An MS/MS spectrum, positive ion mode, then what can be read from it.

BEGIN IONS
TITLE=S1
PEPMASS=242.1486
147.079 43
175.118 49
197.128 579 C10H17N2O2+ loss of CH3NO
225.123 999 C11H17N2O3+ loss of NH3
226.118 158 C10H16N3O3+ loss of CH4
242.150 575 C11H20N3O3+ (precursor)
END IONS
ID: Likely formula C11H19N3O3 ([M+H]+, ion C11H20N3O3+). This scan alone may not settle the call. (p = 0.74). Eluted at 1.6 min.

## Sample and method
Organism or sample type: Staphylococcus haemolyticus
Acquired on: maXis
Preparation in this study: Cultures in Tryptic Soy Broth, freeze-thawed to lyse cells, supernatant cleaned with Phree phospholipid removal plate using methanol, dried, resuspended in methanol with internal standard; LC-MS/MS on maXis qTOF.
This injection: extract: methanol; material: bacterial culture supernatant extract; medium: Tryptic Soy Broth; setting: healthy human skin isolate
Project: Staphylococcus healthy skin isolates
